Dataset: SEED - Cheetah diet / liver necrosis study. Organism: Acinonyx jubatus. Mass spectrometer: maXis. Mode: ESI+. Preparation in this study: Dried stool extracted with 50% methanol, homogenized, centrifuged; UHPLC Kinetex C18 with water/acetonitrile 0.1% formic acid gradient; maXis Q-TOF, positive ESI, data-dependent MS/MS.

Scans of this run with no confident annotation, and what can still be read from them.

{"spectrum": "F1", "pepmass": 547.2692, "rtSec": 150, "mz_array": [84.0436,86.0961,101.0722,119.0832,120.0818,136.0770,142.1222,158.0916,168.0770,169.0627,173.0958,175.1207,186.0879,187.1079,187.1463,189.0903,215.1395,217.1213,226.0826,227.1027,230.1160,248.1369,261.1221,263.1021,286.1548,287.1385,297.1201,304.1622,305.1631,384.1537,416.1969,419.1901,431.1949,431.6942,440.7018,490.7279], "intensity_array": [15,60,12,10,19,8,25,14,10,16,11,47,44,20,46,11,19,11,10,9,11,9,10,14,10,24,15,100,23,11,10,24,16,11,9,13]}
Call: Low-mass fragments fit 136.0770 C8H10NO+, 120.0818 C8H10N+, 101.0722 C4H9N2O+, 86.0961 C5H12N+.

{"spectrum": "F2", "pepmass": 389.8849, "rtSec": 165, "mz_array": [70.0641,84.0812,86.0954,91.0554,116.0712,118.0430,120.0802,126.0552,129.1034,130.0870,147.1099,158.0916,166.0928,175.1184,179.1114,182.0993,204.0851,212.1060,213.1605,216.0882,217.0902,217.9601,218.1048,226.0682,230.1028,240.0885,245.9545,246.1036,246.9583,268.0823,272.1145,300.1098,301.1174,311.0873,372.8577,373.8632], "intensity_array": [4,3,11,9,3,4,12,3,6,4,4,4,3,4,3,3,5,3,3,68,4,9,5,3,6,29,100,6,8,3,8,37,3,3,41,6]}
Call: Precursor loses NH3 to 372.8577. Low-mass fragments fit 129.1034 C6H13N2O+, 91.0554 C7H7+, 86.0954 C5H12N+.

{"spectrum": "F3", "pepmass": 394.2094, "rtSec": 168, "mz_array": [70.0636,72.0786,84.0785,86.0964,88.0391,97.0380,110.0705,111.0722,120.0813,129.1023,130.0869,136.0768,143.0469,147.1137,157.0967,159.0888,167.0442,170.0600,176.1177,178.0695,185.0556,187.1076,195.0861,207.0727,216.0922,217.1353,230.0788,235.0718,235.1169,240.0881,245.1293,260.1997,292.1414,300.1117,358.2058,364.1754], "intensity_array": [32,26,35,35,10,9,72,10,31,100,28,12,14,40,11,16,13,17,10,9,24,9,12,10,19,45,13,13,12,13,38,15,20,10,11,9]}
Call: Low-mass fragments fit 136.0768 C8H10NO+, 120.0813 C8H10N+, 88.0391 C3H6NO2+, 86.0964 C5H12N+.

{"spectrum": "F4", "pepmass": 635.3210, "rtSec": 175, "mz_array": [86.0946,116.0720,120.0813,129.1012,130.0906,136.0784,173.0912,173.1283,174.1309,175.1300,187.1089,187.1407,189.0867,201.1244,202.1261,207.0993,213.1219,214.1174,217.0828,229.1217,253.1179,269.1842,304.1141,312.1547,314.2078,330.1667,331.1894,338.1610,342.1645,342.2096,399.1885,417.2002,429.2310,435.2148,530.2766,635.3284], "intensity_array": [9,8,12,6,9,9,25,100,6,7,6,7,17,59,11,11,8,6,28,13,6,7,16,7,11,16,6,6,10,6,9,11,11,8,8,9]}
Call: Low-mass fragments fit 120.0813 C8H10N+, 116.0720 C5H10NO2+.

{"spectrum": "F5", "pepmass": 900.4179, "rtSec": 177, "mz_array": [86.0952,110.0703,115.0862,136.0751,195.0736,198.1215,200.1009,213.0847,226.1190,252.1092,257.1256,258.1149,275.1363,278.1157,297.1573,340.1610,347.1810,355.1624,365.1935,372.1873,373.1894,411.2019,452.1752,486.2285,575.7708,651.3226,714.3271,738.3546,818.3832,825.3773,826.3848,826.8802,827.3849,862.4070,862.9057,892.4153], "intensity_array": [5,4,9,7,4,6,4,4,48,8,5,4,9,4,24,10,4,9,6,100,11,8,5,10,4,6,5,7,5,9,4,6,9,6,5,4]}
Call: Ion formula probably C46H58N7O12+. This ion alone may not settle the call. Estimated probability 0.68.
Assigned peaks: 110.0703 C5H8N3+; 115.0862 C5H11N2O+; 136.0751 C8H10NO+; 195.0736 C4H11N4O5+; 226.1190 C10H16N3O3+; 257.1256 C10H17N4O4+; 275.1363 C10H19N4O5+; 297.1573 C13H21N4O4+; 826.3848 C43H52N7O10+; 827.3849 C45H55N4O11+

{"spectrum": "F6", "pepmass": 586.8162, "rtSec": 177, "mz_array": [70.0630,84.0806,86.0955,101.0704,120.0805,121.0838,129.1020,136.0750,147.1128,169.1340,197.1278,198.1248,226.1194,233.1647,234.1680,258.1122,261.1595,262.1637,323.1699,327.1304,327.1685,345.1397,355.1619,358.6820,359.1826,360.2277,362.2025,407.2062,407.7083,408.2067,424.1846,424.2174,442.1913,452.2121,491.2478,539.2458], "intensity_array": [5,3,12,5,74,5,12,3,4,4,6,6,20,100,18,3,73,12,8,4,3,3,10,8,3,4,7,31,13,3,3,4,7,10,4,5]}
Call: Low-mass fragments fit 120.0805 C8H10N+, 86.0955 C5H12N+.

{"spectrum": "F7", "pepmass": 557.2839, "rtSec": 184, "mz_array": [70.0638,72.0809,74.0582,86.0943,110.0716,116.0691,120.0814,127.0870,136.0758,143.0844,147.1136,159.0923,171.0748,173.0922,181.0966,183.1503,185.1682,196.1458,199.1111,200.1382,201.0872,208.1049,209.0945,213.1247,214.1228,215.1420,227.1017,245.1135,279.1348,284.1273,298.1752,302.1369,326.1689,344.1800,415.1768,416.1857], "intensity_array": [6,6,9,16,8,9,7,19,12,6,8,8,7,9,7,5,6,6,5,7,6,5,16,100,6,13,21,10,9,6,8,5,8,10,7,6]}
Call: Low-mass fragments fit 120.0814 C8H10N+, 72.0809 C4H10N+.

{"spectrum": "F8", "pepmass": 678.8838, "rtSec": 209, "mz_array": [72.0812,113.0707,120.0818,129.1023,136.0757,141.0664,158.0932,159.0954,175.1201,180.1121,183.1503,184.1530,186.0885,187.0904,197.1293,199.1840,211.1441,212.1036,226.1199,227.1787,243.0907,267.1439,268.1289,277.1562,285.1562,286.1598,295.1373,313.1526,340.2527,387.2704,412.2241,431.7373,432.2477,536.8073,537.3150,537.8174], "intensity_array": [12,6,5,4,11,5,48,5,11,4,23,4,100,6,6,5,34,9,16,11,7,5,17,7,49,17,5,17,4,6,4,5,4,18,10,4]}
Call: Low-mass fragments fit 120.0818 C8H10N+, 113.0707 C5H9N2O+, 72.0812 C4H10N+.

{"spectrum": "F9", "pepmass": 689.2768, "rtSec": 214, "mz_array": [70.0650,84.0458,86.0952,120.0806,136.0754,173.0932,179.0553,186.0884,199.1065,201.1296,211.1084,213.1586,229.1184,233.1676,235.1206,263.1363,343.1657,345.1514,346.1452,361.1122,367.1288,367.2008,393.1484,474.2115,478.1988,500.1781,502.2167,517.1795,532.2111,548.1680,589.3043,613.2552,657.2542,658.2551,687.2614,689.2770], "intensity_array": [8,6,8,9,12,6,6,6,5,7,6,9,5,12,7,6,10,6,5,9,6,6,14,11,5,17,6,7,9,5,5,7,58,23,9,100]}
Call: C34H42N4NaO10+; most likely C34H42N4O10 as [M+Na]+. No structure assigned. This ion alone may not settle the call. Estimated probability 0.82.
Assigned peaks: 70.0650 C4H8N+; 84.0458 C4H6NO+; 120.0806 C8H10N+; 136.0754 C8H10NO+; 199.1065 C7H16N2NaO3+; 229.1184 C10H17N2O4+; 500.1781 C26H27N3NaO6+; 657.2542 C33H38N4NaO9+; 689.2770 precursor

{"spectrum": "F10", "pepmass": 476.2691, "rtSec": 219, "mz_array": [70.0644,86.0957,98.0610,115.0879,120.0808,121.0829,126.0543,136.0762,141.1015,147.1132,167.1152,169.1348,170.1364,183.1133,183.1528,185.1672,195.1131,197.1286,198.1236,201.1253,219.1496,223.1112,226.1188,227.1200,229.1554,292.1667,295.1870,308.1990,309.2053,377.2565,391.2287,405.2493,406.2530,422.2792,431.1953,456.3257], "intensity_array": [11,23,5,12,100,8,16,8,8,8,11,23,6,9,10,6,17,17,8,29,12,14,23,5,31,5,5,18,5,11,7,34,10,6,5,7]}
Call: Low-mass fragments fit 169.1348 C9H17N2O+, 120.0808 C8H10N+, 115.0879 C5H11N2O+, 98.0610 C5H8NO+, 86.0957 C5H12N+, 70.0644 C4H8N+.

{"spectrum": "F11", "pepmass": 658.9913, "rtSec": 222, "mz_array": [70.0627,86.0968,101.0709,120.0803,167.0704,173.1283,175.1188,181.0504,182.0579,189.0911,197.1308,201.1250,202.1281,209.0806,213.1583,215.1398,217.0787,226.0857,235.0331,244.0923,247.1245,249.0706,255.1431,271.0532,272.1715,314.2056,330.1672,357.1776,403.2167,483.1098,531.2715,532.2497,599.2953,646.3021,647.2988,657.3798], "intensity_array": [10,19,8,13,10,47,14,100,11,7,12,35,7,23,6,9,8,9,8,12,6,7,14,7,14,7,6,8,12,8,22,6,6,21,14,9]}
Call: Low-mass fragments fit 101.0709 C4H9N2O+, 86.0968 C5H12N+.

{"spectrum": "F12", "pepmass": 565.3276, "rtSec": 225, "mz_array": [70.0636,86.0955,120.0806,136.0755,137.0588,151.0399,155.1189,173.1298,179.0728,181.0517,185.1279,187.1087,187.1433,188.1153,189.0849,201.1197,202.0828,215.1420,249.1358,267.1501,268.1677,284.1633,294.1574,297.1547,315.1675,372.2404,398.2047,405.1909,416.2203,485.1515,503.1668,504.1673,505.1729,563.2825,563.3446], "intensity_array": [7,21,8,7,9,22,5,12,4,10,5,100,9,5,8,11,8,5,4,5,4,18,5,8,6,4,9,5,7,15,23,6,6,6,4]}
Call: Low-mass fragments fit 120.0806 C8H10N+, 86.0955 C5H12N+.

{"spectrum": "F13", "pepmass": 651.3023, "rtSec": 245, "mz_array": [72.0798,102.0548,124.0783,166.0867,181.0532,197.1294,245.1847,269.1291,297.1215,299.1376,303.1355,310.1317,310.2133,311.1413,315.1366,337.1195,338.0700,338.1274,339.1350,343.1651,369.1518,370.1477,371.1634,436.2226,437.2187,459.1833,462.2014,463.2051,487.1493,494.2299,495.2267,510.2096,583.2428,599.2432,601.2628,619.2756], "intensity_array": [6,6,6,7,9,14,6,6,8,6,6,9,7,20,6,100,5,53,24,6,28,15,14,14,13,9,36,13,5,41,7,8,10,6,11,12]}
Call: Ion formula probably C34H43N4O9+. Estimated probability 0.54.
Assigned peaks: 72.0798 C4H10N+; 102.0548 C4H8NO2+; 166.0867 C9H12NO2+; 197.1294 C10H17N2O2+; 245.1847 C12H25N2O3+; 269.1291 C16H17N2O2+; 303.1355 C16H19N2O4+; 310.2133 C16H28N3O3+; 337.1195 C19H17N2O4+; 339.1350 C19H19N2O4+; 343.1651 C19H23N2O4+; 369.1518 C25H21O3+; 370.1477 C17H24NO8+; 436.2226 C25H30N3O4+; 459.1833 C28H27O6+; 462.2014 C26H28N3O5+; 487.1493 C22H23N4O9+; 510.2096 C28H32NO8+; 583.2428 C29H35N4O9+; 601.2628 C33H37N4O7+; 619.2756 C33H39N4O8+

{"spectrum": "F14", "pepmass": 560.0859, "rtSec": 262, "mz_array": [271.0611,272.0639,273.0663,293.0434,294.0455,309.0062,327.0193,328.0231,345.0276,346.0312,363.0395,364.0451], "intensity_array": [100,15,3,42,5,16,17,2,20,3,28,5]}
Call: Tentative formulas, best first: C28H18NO12+ 0.17.

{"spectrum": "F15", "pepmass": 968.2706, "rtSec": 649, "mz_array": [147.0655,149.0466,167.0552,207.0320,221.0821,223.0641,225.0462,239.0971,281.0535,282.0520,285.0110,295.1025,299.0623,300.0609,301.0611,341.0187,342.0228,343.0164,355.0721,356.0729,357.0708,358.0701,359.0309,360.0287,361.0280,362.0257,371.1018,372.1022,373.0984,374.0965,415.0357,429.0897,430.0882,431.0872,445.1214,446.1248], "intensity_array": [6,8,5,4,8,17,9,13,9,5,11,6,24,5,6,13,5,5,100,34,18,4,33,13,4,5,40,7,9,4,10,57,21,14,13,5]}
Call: Likely siloxane background ion. Estimated probability 0.95.
